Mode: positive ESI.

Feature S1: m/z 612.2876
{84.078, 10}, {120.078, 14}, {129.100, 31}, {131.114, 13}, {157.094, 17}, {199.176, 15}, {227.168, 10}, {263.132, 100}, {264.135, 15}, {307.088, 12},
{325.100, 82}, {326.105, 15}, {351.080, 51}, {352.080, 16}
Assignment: No annotation. RT 3.8 min.

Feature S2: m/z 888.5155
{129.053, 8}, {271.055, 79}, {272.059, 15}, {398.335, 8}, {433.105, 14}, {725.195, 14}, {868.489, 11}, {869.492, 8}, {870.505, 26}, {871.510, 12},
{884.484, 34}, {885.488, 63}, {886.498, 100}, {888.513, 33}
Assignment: Precursor loses H2O to 870.505. RT 3.8 min.

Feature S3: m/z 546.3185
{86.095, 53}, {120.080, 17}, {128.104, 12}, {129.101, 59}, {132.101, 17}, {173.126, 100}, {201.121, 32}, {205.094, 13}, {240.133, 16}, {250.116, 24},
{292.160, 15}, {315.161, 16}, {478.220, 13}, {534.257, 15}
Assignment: Low-mass fragments fit 86.095 C5H12N+. Possible markers: 86.095 (leucine or isoleucine immonium). RT 3.8 min.

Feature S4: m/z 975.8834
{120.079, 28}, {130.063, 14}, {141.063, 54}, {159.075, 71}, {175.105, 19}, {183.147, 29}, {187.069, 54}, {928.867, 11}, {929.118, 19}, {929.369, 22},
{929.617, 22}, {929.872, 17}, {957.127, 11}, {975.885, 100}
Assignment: Precursor loses CH2O2 to 929.872. RT 3.8 min.

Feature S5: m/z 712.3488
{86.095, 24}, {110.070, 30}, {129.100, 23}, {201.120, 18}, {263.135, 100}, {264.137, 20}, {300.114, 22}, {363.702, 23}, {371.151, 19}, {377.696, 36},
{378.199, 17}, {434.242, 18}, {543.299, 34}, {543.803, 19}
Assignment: Low-mass fragments fit 86.095 C5H12N+. Possible markers: 86.095 (leucine or isoleucine immonium). RT 3.9 min.

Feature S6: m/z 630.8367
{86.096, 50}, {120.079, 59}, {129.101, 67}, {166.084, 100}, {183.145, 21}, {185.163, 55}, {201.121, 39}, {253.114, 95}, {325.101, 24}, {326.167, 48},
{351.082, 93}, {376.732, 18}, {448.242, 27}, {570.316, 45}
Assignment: Low-mass fragments fit 86.096 C5H12N+. Possible markers: 86.096 (leucine or isoleucine immonium). RT 3.9 min.

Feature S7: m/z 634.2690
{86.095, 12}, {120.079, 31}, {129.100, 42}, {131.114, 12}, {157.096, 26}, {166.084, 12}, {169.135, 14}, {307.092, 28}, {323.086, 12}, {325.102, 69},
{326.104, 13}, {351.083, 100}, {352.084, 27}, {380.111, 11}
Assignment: Low-mass fragments fit 86.095 C5H12N+. RT 3.9 min.

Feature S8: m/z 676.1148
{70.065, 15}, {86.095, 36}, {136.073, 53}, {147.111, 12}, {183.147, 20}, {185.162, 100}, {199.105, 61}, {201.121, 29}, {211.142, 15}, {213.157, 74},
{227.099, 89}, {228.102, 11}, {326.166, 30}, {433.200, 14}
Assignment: Low-mass fragments fit 147.111 C6H15N2O2+, 86.095 C5H12N+, 70.065 C4H8N+. Possible markers: 86.095 (leucine or isoleucine immonium). RT 3.9 min.

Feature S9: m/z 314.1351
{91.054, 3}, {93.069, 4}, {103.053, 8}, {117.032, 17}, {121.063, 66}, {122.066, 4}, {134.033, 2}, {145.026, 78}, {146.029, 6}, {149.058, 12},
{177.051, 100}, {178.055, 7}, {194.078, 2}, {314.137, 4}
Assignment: Composition C18H20NO4+; not identified further. A better scan would help confirm this. RT 3.9 min.
Peak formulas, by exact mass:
  103.053 = C8H7+
  117.032 = C8H5O+
  121.063 = C8H9O+
  145.026 = C9H5O2+
  149.058 = C9H9O2+
  314.137 = precursor

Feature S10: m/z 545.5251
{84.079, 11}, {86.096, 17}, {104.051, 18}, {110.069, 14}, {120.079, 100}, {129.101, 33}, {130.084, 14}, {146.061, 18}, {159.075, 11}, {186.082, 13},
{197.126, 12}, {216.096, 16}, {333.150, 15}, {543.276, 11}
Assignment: Low-mass fragments fit 86.096 C5H12N+, 84.079 C5H10N+. Possible markers: 86.096 (leucine or isoleucine immonium). RT 4.0 min.

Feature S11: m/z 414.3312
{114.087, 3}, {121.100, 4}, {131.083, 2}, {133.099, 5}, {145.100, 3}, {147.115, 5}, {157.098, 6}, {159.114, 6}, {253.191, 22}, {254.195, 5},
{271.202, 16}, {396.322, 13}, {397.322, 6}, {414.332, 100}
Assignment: Composition C27H44NO2+; not identified further. A better scan would help confirm this. RT 4.0 min.

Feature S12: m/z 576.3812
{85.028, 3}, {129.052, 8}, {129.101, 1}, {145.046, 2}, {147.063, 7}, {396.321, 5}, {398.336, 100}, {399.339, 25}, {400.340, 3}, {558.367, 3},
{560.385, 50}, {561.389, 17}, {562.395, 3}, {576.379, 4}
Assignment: Tentative composition C33H54NO7+. Likely class: Steroids and steroid derivatives. A better scan would help confirm this. RT 4.0 min.

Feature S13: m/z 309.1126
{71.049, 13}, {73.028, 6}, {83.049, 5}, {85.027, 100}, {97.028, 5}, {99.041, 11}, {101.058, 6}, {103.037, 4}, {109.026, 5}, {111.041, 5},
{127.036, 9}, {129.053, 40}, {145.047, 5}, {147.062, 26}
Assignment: Tentative composition C19H17O4+. May be an in-source fragment. RT 4.0 min.
Peak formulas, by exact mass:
  71.049 = C4H7O+
  73.028 = C3H5O2+
  83.049 = C5H7O+
  85.027 = C4H5O2+
  97.028 = C5H5O2+
  101.058 = C5H9O2+
  103.037 = C4H7O3+
  109.026 = C6H5O2+
  129.053 = C6H9O3+
  145.047 = C6H9O4+

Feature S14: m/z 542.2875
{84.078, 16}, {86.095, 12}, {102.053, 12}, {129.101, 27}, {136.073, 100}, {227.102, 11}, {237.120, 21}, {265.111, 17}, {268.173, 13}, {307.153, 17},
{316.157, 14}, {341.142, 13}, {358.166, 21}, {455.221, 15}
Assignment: Low-mass fragments fit 102.053 C4H8NO2+, 86.095 C5H12N+. RT 4.1 min.

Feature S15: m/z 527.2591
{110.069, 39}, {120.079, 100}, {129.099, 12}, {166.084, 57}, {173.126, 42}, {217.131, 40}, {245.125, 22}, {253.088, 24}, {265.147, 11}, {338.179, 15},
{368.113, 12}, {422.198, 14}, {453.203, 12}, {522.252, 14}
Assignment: Unknown. RT 4.2 min.

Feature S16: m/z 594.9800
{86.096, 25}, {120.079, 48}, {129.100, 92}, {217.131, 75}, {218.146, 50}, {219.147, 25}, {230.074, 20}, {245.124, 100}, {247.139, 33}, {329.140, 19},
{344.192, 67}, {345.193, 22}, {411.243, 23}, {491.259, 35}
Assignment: Low-mass fragments fit 86.096 C5H12N+. Possible markers: 86.096 (leucine or isoleucine immonium). RT 4.2 min.

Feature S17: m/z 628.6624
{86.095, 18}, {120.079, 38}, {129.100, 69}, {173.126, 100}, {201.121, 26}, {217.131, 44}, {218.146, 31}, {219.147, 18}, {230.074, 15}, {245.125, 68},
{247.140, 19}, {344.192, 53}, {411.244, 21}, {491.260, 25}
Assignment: Low-mass fragments fit 86.095 C5H12N+. Possible markers: 86.095 (leucine or isoleucine immonium). RT 4.2 min.

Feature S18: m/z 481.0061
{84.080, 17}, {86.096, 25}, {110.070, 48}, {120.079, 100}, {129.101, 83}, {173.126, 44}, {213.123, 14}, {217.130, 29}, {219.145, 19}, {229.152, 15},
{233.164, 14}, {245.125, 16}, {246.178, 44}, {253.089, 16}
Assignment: Low-mass fragments fit 86.096 C5H12N+, 84.080 C5H10N+. Possible markers: 86.096 (leucine or isoleucine immonium), 84.080 (lysine or pipecolate immonium). RT 4.2 min.

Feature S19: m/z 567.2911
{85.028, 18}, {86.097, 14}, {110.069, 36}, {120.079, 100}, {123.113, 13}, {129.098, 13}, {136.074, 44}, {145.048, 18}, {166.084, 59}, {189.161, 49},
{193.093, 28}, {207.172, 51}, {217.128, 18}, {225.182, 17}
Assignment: Low-mass fragments fit 86.097 C5H12N+. RT 4.2 min.

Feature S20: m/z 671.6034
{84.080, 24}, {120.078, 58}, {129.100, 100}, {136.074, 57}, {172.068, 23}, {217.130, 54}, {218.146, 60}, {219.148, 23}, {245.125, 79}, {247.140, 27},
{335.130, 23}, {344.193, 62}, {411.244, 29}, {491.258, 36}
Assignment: Low-mass fragments fit 84.080 C5H10N+. Possible markers: 84.080 (lysine or pipecolate immonium). RT 4.2 min.

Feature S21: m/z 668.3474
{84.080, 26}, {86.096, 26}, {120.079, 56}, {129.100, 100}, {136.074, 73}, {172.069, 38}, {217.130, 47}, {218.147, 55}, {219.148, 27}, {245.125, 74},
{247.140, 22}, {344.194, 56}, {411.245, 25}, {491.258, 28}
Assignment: Low-mass fragments fit 86.096 C5H12N+, 84.080 C5H10N+. Possible markers: 86.096 (leucine or isoleucine immonium), 84.080 (lysine or pipecolate immonium). RT 4.3 min.

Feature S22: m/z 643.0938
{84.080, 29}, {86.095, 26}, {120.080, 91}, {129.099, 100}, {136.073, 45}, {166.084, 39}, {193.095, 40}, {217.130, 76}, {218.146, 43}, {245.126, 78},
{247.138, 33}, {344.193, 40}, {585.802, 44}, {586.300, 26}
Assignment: Low-mass fragments fit 86.095 C5H12N+, 84.080 C5H10N+. Possible markers: 86.095 (leucine or isoleucine immonium), 84.080 (lysine or pipecolate immonium). RT 4.3 min.

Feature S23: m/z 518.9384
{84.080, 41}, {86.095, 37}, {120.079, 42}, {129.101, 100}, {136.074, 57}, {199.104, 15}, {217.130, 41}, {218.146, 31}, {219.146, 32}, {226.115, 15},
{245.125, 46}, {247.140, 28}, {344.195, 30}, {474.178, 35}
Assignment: Low-mass fragments fit 86.095 C5H12N+, 84.080 C5H10N+. Possible markers: 86.095 (leucine or isoleucine immonium), 84.080 (lysine or pipecolate immonium). RT 4.3 min.

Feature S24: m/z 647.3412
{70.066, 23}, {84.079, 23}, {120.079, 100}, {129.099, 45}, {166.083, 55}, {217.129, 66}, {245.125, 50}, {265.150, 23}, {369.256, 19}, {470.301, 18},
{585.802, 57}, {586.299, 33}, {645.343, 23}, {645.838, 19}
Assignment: Low-mass fragments fit 84.079 C5H10N+, 70.066 C4H8N+. Possible markers: 84.079 (lysine or pipecolate immonium), 70.066 (proline immonium). RT 4.3 min.

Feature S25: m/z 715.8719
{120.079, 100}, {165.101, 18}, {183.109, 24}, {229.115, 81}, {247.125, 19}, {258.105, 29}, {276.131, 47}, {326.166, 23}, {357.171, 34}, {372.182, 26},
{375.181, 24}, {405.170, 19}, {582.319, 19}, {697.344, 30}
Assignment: Not annotated. RT 4.3 min.

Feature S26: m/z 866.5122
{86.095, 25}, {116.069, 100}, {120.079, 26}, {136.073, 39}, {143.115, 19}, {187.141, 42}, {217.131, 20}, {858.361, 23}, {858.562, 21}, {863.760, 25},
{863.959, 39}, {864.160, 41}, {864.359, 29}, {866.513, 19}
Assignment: Tentative composition C46H76NO14+. A better scan would help confirm this. Some main peaks are unassigned, so the spectrum may be mixed. RT 4.3 min.

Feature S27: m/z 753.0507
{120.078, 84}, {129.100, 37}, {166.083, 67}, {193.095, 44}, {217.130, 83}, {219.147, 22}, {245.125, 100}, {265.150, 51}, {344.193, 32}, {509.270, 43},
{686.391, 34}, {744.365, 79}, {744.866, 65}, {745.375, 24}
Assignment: Unknown. RT 4.4 min.

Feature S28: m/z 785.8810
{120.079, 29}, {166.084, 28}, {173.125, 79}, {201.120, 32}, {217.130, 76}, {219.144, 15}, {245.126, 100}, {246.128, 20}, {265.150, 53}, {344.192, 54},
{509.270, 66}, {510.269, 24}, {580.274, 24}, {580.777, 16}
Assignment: No annotation. RT 4.4 min.

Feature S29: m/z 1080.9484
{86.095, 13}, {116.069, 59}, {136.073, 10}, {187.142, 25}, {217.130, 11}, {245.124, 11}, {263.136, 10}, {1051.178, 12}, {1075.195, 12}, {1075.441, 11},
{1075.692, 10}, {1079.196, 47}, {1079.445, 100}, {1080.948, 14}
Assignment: Low-mass fragments fit 116.069 C5H10NO2+, 86.095 C5H12N+. RT 4.4 min.

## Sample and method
Species: Solanum tuberosum
Mass spectrometer: maXis
Study design: Metabolite profiling of potato samples, probably covering several varieties or preparations with three replicates each. The runs include blanks and standard mixes.
Preparation in this study: C18 reversed-phase UHPLC on a Bruker maXis Impact, positive polarity, LC-MS and LC-MS/MS.
Method: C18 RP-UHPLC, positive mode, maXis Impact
Title: Food potato 2018
Keywords: Food, potato
